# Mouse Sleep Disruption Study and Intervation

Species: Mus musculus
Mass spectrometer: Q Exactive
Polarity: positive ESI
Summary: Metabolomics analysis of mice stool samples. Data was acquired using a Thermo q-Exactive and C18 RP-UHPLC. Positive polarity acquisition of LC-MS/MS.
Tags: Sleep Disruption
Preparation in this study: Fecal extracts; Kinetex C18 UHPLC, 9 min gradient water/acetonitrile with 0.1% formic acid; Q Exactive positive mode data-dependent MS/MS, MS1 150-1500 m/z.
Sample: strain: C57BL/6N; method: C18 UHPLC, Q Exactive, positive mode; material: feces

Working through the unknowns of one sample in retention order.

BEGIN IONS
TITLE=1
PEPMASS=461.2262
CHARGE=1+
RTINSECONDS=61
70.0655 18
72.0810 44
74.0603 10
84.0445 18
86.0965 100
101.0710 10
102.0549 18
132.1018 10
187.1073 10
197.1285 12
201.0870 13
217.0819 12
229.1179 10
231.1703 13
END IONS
Likely formula C19H32N4O9 ([M+H]+, ion C19H33N4O9+). A better scan would help confirm this. (p = 0.71).
Peak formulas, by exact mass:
- m/z 231.1703 C11H23N2O3+
- m/z 229.1179 C10H17N2O4+
- m/z 217.0819 C8H13N2O5+
- m/z 201.0870 C8H13N2O4+
- m/z 197.1285 C10H17N2O2+
- m/z 187.1073 C8H15N2O3+
- m/z 132.1018 C6H14NO2+
- m/z 102.0549 C4H8NO2+
- m/z 101.0710 C4H9N2O+
- m/z 86.0965 C5H12N+
- m/z 84.0445 C4H6NO+
- m/z 74.0603 C3H8NO+
- m/z 72.0810 C4H10N+
- m/z 70.0655 C4H8N+

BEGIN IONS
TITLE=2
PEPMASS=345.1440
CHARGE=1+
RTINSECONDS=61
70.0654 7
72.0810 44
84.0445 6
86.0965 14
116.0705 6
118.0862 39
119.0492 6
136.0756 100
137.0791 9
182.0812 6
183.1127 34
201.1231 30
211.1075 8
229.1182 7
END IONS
Tentatively Tyr-Tyr, NC(Cc1ccc(O)cc1)C(=O)NC(Cc1ccc(O)cc1)C(=O)O or a related isomer (C18H20N2O5, [M+H]+). Class: Carboxylic acids and derivatives. (p = 0.70).
Peak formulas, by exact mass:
- m/z 229.1182 C10H17N2O4+
- m/z 211.1075 C10H15N2O3+
- m/z 183.1127 C9H15N2O2+
- m/z 182.0812 C9H12NO3+
- m/z 136.0756 C8H10NO+
- m/z 119.0492 C8H7O+
- m/z 118.0862 C5H12NO2+
- m/z 116.0705 C5H10NO2+
- m/z 86.0965 C5H12N+
- m/z 84.0445 C4H6NO+
- m/z 72.0810 C4H10N+
- m/z 70.0654 C4H8N+
Possible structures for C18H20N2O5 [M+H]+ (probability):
- Tyr-Tyr, NC(Cc1ccc(O)cc1)C(=O)NC(Cc1ccc(O)cc1)C(=O)O 70%
- something else 30%

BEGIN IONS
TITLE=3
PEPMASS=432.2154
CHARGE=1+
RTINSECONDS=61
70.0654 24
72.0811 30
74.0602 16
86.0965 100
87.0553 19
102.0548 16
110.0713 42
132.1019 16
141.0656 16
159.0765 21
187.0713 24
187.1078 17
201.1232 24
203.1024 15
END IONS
By mass alone: 159.0765 C6H11N2O3+, 141.0656 C6H9N2O2+, 102.0548 C4H8NO2+, 87.0553 C3H7N2O+, 86.0965 C5H12N+, 74.0602 C3H8NO+, 72.0811 C4H10N+, 70.0654 C4H8N+. Possible markers: 86.0965 (leucine or isoleucine immonium), 70.0654 (proline immonium). Ranked ion formulas (unconfirmed): C19H34N3O6S+ (score 0.17, explains 100%).

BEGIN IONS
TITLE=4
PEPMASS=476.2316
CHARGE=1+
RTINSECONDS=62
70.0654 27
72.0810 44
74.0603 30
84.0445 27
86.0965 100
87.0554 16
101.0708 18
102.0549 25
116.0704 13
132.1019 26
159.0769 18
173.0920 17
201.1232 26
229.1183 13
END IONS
Ion formula probably C19H34N5O9+. (p = 0.53).
Peak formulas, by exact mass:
- m/z 229.1183 C10H17N2O4+
- m/z 201.1232 C9H17N2O3+
- m/z 173.0920 C7H13N2O3+
- m/z 159.0769 C6H11N2O3+
- m/z 132.1019 C6H14NO2+
- m/z 116.0704 C5H10NO2+
- m/z 102.0549 C4H8NO2+
- m/z 101.0708 C4H9N2O+
- m/z 87.0554 C3H7N2O+
- m/z 86.0965 C5H12N+
- m/z 84.0445 C4H6NO+
- m/z 74.0603 C3H8NO+
- m/z 72.0810 C4H10N+
- m/z 70.0654 C4H8N+

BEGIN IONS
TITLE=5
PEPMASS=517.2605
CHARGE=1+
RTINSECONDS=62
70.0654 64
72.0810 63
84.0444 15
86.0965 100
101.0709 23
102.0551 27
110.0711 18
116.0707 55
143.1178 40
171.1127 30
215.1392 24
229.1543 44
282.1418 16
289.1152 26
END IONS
Ion formula probably C21H37N6O9+. The call may need more than this one scan. (p = 0.59).
Peak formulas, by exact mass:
- m/z 289.1152 C10H17N4O6+
- m/z 229.1543 C11H21N2O3+
- m/z 215.1392 C10H19N2O3+
- m/z 171.1127 C8H15N2O2+
- m/z 143.1178 C7H15N2O+
- m/z 116.0707 C5H10NO2+
- m/z 110.0711 C5H8N3+
- m/z 102.0551 C4H8NO2+
- m/z 101.0709 C4H9N2O+
- m/z 86.0965 C5H12N+
- m/z 84.0444 C4H6NO+
- m/z 72.0810 C4H10N+
- m/z 70.0654 C4H8N+

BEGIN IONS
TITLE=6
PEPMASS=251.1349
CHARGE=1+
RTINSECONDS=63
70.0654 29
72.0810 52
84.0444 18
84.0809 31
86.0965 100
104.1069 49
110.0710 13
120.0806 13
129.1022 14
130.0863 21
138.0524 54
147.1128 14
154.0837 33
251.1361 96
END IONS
By mass alone: 147.1128 C6H15N2O2+, 104.1069 C5H14NO+, 86.0965 C5H12N+, 84.0809 C5H10N+, 84.0444 C4H6NO+, 72.0810 C4H10N+. Possible markers: 104.1069 (choline), 86.0965 (leucine or isoleucine immonium), 84.0809 (lysine or pipecolate immonium).

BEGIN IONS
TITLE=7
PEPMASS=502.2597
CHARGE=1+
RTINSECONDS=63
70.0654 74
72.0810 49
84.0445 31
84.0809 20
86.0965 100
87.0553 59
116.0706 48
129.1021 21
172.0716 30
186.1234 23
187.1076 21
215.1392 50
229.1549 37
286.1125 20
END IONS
By mass alone: 116.0706 C5H10NO2+, 87.0553 C3H7N2O+, 86.0965 C5H12N+, 84.0809 C5H10N+, 84.0445 C4H6NO+, 72.0810 C4H10N+, 70.0654 C4H8N+. Possible markers: 86.0965 (leucine or isoleucine immonium), 84.0809 (lysine or pipecolate immonium), 84.0445 (glutamate or glutamine fragment).

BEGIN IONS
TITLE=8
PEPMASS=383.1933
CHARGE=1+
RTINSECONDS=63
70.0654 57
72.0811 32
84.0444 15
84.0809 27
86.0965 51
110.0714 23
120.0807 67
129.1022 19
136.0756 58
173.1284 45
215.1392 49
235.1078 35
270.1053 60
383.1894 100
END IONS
By mass alone: 86.0965 C5H12N+, 84.0809 C5H10N+, 84.0444 C4H6NO+, 72.0811 C4H10N+, 70.0654 C4H8N+. Possible markers: 86.0965 (leucine or isoleucine immonium), 84.0809 (lysine or pipecolate immonium), 84.0444 (glutamate or glutamine fragment).

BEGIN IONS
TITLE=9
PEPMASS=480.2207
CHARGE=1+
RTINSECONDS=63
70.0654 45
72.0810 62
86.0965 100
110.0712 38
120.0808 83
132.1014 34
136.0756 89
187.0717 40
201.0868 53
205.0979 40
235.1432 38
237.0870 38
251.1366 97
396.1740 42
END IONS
By mass alone: 86.0965 C5H12N+, 72.0810 C4H10N+, 70.0654 C4H8N+. Possible markers: 86.0965 (leucine or isoleucine immonium), 70.0654 (proline immonium).

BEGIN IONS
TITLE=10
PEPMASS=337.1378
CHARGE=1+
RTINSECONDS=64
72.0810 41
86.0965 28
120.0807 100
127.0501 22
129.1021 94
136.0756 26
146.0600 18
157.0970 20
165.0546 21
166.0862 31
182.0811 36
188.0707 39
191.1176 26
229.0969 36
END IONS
Likely formula C16H20N2O6 ([M+H]+, ion C16H21N2O6+). Class: Carboxylic acids and derivatives. (p = 0.77).
Peak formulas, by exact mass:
- m/z 229.0969 C13H13N2O2+
- m/z 191.1176 C11H15N2O+
- m/z 188.0707 C11H10NO2+
- m/z 182.0811 C9H12NO3+
- m/z 166.0862 C9H12NO2+
- m/z 165.0546 C9H9O3+
- m/z 157.0970 C7H13N2O2+
- m/z 146.0600 C9H8NO+
- m/z 136.0756 C8H10NO+
- m/z 127.0501 C5H7N2O2+
- m/z 86.0965 C5H12N+
- m/z 72.0810 C4H10N+

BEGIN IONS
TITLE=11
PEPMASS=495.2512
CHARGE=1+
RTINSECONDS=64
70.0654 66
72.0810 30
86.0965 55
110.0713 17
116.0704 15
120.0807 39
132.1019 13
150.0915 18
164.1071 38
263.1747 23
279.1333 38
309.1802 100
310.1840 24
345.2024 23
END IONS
By mass alone: 150.0915 C9H12NO+, 116.0704 C5H10NO2+, 86.0965 C5H12N+, 72.0810 C4H10N+, 70.0654 C4H8N+. Possible markers: 86.0965 (leucine or isoleucine immonium), 70.0654 (proline immonium). Ranked ion formulas (unconfirmed): C25H39N2O6S+ (score 0.19, explains 92%).

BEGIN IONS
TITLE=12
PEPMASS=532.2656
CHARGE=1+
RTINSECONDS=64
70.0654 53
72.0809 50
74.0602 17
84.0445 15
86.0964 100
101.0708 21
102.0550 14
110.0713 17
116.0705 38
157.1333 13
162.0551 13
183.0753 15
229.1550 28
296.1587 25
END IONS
By mass alone: 116.0705 C5H10NO2+, 102.0550 C4H8NO2+, 101.0708 C4H9N2O+, 86.0964 C5H12N+, 84.0445 C4H6NO+, 74.0602 C3H8NO+, 72.0809 C4H10N+, 70.0654 C4H8N+. Possible markers: 86.0964 (leucine or isoleucine immonium), 84.0445 (glutamate or glutamine fragment), 70.0654 (proline immonium).

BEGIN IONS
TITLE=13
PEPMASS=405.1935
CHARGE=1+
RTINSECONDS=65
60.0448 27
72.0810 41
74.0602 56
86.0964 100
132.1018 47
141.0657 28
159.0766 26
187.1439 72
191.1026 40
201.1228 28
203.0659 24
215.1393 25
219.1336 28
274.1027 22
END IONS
By mass alone: 141.0657 C6H9N2O2+, 86.0964 C5H12N+, 74.0602 C3H8NO+, 72.0810 C4H10N+, 60.0448 C2H6NO+. Possible markers: 86.0964 (leucine or isoleucine immonium).

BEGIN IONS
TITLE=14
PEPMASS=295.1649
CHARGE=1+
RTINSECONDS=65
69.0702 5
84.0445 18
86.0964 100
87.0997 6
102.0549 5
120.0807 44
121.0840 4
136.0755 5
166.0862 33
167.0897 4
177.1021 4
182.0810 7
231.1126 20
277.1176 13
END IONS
Tentatively H-Leu-Tyr-OH, CC(C)CC(N)C(=O)NC(Cc1ccc(O)cc1)C(=O)O or a related isomer (C15H22N2O4, [M+H]+). Class: Carboxylic acids and derivatives. (p = 0.55).
Peak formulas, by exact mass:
- m/z 231.1126 C13H15N2O2+ (C2H8O2 lost)
- m/z 182.0810 C9H12NO3+
- m/z 166.0862 C9H12NO2+
- m/z 136.0755 C8H10NO+
- m/z 102.0549 C4H8NO2+
- m/z 86.0964 C5H12N+
- m/z 84.0445 C4H6NO+
- m/z 69.0702 C5H9+
Possible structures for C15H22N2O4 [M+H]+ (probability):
- H-Leu-Tyr-OH, CC(C)CC(N)C(=O)NC(Cc1ccc(O)cc1)C(=O)O 55%
- Ile-Tyr, CCC(C)C(N)C(=O)NC(Cc1ccc(O)cc1)C(=O)O 11%
- something else 34%

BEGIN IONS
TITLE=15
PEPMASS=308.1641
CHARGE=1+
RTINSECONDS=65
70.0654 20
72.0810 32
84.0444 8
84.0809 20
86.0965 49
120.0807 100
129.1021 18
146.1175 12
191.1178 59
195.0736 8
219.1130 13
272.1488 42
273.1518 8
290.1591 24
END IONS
By mass alone: 86.0965 C5H12N+, 84.0809 C5H10N+, 84.0444 C4H6NO+, 72.0810 C4H10N+, 70.0654 C4H8N+. Possible markers: 86.0965 (leucine or isoleucine immonium), 84.0809 (lysine or pipecolate immonium), 70.0654 (proline immonium).
